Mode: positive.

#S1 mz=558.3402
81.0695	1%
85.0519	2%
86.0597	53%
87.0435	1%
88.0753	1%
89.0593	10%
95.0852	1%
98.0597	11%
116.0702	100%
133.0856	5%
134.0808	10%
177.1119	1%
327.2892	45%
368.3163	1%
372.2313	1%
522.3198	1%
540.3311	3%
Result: Ranked ion formulas (unconfirmed): C25H53NO10P+ 0.61; C30H49NNaO7+ 0.38. If right, neutral C25H52NO10P, [M+H]+. If C25H53NO10P+: assigned ions: 327.2892 C20H39O3+, 134.0808 C5H12NO3+, 133.0856 C6H13O3+, 116.0702 C5H10NO2+, 98.0597 C5H8NO+, 89.0593 C4H9O2+, 86.0597 C4H8NO+. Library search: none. Retention time: 10.4 min.

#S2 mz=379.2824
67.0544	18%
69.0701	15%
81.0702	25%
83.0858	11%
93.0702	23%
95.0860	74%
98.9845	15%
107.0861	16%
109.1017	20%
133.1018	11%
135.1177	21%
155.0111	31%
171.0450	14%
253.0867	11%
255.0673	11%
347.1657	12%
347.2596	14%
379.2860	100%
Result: Small ions: 109.1017 C8H13+, 107.0861 C8H11+, 95.0860 C7H11+, 93.0702 C7H9+, 83.0858 C6H11+, 81.0702 C6H9+, 69.0701 C5H9+, 67.0544 C5H7+. No formula scored well. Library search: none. Retention time: 10.5 min.

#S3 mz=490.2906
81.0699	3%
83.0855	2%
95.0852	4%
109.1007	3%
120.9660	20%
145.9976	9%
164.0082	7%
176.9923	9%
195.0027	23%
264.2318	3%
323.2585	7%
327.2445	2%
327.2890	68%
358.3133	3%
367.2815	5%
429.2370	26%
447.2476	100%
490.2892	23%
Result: A weak lead: LPE 17:0, C22H46NO7P, [M+Na]+. Retention time: 10.5 min.
Annotated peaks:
m/z 145.9976 C2H6NNaO3P+
m/z 164.0082 C2H8NNaO4P+
m/z 176.9923 C3H7NaO5P+
m/z 195.0027 C3H9NaO6P+
m/z 323.2585 C20H35O3+
m/z 327.2890 C20H39O3+
m/z 367.2815 C20H40NaO4+
m/z 429.2370 C20H39NaO6P+ (loss of C2H7NO)
m/z 447.2476 C20H41NaO7P+ (loss of C2H5N)
m/z 490.2892 C22H46NNaO7P+ (precursor)

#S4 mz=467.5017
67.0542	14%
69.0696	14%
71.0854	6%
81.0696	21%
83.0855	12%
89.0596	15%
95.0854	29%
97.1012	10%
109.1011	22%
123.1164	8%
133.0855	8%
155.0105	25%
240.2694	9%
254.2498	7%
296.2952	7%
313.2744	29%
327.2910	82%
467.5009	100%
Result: Small ions: 123.1164 C9H15+, 109.1011 C8H13+, 97.1012 C7H13+, 95.0854 C7H11+, 89.0596 C4H9O2+, 83.0855 C6H11+, 81.0696 C6H9+, 71.0854 C5H11+, 69.0696 C5H9+, 67.0542 C5H7+. Commonly read as 89.0596 (polyethylene glycol unit), though other structures fit. No formula scored well. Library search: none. Retention time: 10.5 min.

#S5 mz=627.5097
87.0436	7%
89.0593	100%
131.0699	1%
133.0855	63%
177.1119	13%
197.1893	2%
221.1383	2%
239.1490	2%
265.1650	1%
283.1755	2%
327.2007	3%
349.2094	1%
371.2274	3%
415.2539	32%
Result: Small ions: 89.0593 C4H9O2+, 87.0436 C4H7O2+. Commonly read as 89.0593 (polyethylene glycol unit), though other structures fit. No formula scored well. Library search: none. Retention time: 10.6 min.

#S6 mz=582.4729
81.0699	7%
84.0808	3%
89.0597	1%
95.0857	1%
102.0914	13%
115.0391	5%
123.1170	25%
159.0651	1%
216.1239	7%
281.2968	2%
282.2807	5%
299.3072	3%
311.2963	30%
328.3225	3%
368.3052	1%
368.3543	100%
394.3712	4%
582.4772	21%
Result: Small ions: 123.1170 C9H15+, 115.0391 C5H7O3+, 102.0914 C5H12NO+, 81.0699 C6H9+. No formula scored well. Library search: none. Retention time: 10.6 min.

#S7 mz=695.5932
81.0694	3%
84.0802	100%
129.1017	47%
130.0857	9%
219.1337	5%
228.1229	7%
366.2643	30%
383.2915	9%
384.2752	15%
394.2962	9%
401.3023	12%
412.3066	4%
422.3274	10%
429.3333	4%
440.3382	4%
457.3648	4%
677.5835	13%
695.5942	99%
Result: Small ions: 84.0802 C5H10N+. Commonly read as 84.0802 (lysine or pipecolate immonium), though other structures fit. Ranked ion formulas (unconfirmed): C41H79N2O6+ 0.50. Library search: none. Retention time: 10.6 min.

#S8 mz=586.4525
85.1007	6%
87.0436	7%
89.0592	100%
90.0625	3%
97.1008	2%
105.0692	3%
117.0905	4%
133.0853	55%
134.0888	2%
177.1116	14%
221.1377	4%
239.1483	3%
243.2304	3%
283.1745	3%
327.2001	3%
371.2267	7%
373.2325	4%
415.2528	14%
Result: Tentatively CCCCCCCCCCCOCCOCCOCCOCCOCCOCCOCCOCCOCCO or a related isomer (C29H60O10, [M+NH4]+). Class: Organooxygen compounds. Retention time: 10.6 min.
Annotated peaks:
m/z 85.1007 C6H13+
m/z 87.0436 C4H7O2+
m/z 89.0592 C4H9O2+
m/z 133.0853 C6H13O3+
m/z 177.1116 C8H17O4+
m/z 371.2267 C16H35O9+
m/z 415.2528 C18H39O10+
Structure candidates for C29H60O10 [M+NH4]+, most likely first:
CCCCCCCCCCCOCCOCCOCCOCCOCCOCCOCCOCCOCCO (0.70)
other (0.30)

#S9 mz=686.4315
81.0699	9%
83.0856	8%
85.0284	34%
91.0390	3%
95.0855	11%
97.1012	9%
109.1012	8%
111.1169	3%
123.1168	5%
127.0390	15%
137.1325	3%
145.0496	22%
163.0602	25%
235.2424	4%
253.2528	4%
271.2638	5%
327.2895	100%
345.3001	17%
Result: Tentative composition C32H64NO14+. Retention time: 10.6 min.
Annotated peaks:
m/z 81.0699 C6H9+
m/z 83.0856 C6H11+
m/z 85.0284 C4H5O2+
m/z 95.0855 C7H11+
m/z 97.1012 C7H13+
m/z 109.1012 C8H13+
m/z 123.1168 C9H15+
m/z 127.0390 C6H7O3+
m/z 145.0496 C6H9O4+
m/z 163.0602 C6H11O5+
m/z 253.2528 C17H33O+
m/z 271.2638 C17H35O2+
m/z 327.2895 C20H39O3+
m/z 345.3001 C20H41O4+

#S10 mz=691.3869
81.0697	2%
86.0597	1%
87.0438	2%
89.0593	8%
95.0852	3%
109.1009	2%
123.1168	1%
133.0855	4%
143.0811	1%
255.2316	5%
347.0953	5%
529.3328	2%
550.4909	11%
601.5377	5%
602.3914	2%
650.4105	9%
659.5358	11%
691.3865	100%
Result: Ion formula C32H60NaO14+; adduct and structure open. This ion alone may not settle the call. Retention time: 10.6 min.

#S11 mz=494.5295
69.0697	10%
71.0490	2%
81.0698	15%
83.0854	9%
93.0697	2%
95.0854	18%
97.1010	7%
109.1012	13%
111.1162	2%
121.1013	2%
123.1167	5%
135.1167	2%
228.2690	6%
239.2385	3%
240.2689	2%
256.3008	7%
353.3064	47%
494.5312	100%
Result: Small ions: 123.1167 C9H15+, 109.1012 C8H13+, 97.1010 C7H13+, 95.0854 C7H11+, 83.0854 C6H11+, 81.0698 C6H9+, 69.0697 C5H9+. No formula scored well. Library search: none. Retention time: 10.6 min.

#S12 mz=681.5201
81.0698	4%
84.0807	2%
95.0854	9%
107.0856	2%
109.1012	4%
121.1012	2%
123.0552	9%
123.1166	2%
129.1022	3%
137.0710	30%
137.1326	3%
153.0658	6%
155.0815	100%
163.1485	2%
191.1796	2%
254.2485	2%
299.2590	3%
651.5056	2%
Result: Small ions: 155.0815 C7H11N2O2+, 153.0658 C7H9N2O2+, 137.0710 C7H9N2O+, 123.0552 C6H7N2O+, 95.0854 C7H11+. Ranked ion formulas (unconfirmed): C42H69N2O5+ 0.45; C35H74N2O8P+ 0.08. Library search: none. Retention time: 10.7 min.

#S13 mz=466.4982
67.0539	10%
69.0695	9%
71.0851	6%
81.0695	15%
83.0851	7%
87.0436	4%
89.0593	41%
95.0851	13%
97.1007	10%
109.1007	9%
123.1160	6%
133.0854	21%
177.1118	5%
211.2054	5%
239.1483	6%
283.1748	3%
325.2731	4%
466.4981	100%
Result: Tentative composition C31H64NO+. Retention time: 10.7 min.
Annotated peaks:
m/z 67.0539 C5H7+
m/z 69.0695 C5H9+
m/z 71.0851 C5H11+
m/z 81.0695 C6H9+
m/z 83.0851 C6H11+
m/z 95.0851 C7H11+
m/z 97.1007 C7H13+
m/z 109.1007 C8H13+
m/z 123.1160 C9H15+
m/z 211.2054 C14H27O+
m/z 466.4981 C31H64NO+ (precursor)

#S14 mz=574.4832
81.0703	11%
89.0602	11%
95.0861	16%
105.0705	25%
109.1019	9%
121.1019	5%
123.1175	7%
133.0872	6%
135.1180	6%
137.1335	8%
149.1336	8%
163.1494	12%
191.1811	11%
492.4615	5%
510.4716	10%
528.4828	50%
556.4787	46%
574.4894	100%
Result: Small ions: 105.0705 C8H9+, 95.0861 C7H11+, 89.0602 C4H9O2+, 81.0703 C6H9+. Commonly read as 89.0602 (polyethylene glycol unit), though other structures fit. No formula scored well. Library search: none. Retention time: 10.7 min.

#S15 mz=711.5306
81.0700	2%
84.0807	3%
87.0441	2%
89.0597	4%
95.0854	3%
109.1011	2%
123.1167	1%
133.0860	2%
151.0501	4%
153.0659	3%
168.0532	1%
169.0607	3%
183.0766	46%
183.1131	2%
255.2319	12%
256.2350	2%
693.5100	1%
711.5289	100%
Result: Small ions: 169.0607 C7H9N2O3+, 153.0659 C7H9N2O2+, 95.0854 C7H11+, 89.0597 C4H9O2+, 87.0441 C4H7O2+, 84.0807 C5H10N+, 81.0700 C6H9+. No formula scored well. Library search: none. Retention time: 10.7 min.

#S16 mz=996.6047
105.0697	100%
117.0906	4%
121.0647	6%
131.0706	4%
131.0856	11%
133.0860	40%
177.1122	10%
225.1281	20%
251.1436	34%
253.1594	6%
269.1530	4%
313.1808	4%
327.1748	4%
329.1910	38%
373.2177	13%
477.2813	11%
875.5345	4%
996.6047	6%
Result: Small ions: 133.0860 C6H13O3+, 131.0856 C10H11+, 121.0647 C8H9O+, 105.0697 C8H9+. Commonly read as 133.0860 (polyethylene glycol unit), though other structures fit. No formula scored well. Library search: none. Retention time: 10.7 min.

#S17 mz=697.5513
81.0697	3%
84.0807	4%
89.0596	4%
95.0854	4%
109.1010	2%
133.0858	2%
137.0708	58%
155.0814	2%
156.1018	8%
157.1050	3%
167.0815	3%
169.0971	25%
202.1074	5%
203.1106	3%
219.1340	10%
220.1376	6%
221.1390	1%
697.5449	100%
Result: Small ions: 169.0971 C8H13N2O2+, 167.0815 C8H11N2O2+, 156.1018 C8H14NO2+, 137.0708 C7H9N2O+, 95.0854 C7H11+, 89.0596 C4H9O2+, 84.0807 C5H10N+, 81.0697 C6H9+. No formula scored well. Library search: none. Retention time: 10.7 min.

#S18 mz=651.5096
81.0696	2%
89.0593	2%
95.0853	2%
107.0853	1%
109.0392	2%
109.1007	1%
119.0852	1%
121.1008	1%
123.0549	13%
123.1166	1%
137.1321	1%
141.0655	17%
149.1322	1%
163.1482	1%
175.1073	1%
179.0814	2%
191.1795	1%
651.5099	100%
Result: Small ions: 163.1482 C12H19+, 149.1322 C11H17+, 141.0655 C6H9N2O2+, 137.1321 C10H17+, 123.1166 C9H15+, 121.1008 C9H13+, 119.0852 C9H11+, 109.1007 C8H13+, 109.0392 C5H5N2O+, 107.0853 C8H11+, 95.0853 C7H11+, 89.0593 C4H9O2+, 81.0696 C6H9+. Ranked ion formulas (unconfirmed): C41H67N2O4+ 0.13. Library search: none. Retention time: 10.7 min.

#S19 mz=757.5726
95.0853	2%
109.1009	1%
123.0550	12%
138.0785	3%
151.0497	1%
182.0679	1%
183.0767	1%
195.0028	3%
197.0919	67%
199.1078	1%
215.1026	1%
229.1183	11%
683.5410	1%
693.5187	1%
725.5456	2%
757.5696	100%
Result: Small ions: 123.0550 C6H7N2O+. Ranked ion formulas (unconfirmed): C45H77N2O7+ 0.15. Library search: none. Retention time: 10.7 min.

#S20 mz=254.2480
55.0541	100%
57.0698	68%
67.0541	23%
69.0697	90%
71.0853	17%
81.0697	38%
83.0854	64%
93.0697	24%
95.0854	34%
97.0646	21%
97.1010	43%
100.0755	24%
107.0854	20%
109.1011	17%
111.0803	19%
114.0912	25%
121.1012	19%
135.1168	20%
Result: A weak lead: FA 16:1 amide, C16H31NO, [M+H]+. Retention time: 10.7 min.
Annotated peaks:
m/z 55.0541 C4H7+
m/z 57.0698 C4H9+
m/z 67.0541 C5H7+
m/z 69.0697 C5H9+
m/z 71.0853 C5H11+
m/z 81.0697 C6H9+
m/z 83.0854 C6H11+
m/z 93.0697 C7H9+
m/z 95.0854 C7H11+
m/z 97.0646 C6H9O+
m/z 97.1010 C7H13+
m/z 100.0755 C5H10NO+
m/z 107.0854 C8H11+
m/z 109.1011 C8H13+
m/z 111.0803 C7H11O+
m/z 114.0912 C6H12NO+
m/z 121.1012 C9H13+
m/z 135.1168 C10H15+

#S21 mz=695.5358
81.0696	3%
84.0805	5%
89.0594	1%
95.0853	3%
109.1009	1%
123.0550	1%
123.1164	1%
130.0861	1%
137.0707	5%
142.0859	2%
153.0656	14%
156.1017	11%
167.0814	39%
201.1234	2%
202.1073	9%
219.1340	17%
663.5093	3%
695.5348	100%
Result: Small ions: 167.0814 C8H11N2O2+, 156.1017 C8H14NO2+, 153.0656 C7H9N2O2+, 137.0707 C7H9N2O+, 95.0853 C7H11+, 84.0805 C5H10N+, 81.0696 C6H9+. Ranked ion formulas (unconfirmed): C43H71N2O5+ 0.42; C36H76N2O8P+ 0.08. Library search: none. Retention time: 10.7 min.

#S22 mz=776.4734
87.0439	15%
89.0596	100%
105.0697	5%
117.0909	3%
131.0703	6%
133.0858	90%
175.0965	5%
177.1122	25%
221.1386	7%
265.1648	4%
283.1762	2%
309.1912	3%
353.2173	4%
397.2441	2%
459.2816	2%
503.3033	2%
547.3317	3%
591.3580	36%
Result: Small ions: 133.0858 C6H13O3+, 131.0703 C6H11O3+, 89.0596 C4H9O2+, 87.0439 C4H7O2+. Commonly read as 133.0858 (polyethylene glycol unit), 89.0596 (polyethylene glycol unit), though other structures fit. No formula scored well. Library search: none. Retention time: 10.7 min.

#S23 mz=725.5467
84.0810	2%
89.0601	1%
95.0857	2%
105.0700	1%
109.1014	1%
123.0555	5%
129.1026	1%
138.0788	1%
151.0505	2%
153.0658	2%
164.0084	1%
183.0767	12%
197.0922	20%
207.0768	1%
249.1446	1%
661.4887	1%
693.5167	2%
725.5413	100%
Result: Small ions: 153.0658 C7H9N2O2+, 129.1026 C6H13N2O+, 123.0555 C6H7N2O+, 109.1014 C8H13+, 105.0700 C8H9+, 95.0857 C7H11+, 89.0601 C4H9O2+, 84.0810 C5H10N+. No formula scored well. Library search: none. Retention time: 10.8 min.

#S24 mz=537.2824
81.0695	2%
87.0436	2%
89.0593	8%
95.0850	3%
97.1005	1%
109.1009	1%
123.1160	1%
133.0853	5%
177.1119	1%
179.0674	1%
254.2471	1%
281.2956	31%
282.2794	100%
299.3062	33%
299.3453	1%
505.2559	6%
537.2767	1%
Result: Small ions: 89.0593 C4H9O2+. Ranked ion formulas (unconfirmed): C27H41N2O9+ 0.20. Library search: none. Retention time: 10.8 min.

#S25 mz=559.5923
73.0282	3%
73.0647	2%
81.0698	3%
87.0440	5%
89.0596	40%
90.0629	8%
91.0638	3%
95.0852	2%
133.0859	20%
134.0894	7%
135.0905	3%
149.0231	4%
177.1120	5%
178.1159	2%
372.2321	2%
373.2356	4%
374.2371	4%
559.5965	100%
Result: Small ions: 133.0859 C6H13O3+, 95.0852 C7H11+, 89.0596 C4H9O2+, 87.0440 C4H7O2+, 81.0698 C6H9+, 73.0647 C4H9O+, 73.0282 C3H5O2+. Commonly read as 133.0859 (polyethylene glycol unit), 89.0596 (polyethylene glycol unit), though other structures fit. No formula scored well. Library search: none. Retention time: 10.9 min.

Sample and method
Organism or sample type: Streptomyces coelicolor
Mass spectrometer: Orbitrap ID-X
Method: Orbitrap ID-X LC-MS/MS
Extract: butanol
Study: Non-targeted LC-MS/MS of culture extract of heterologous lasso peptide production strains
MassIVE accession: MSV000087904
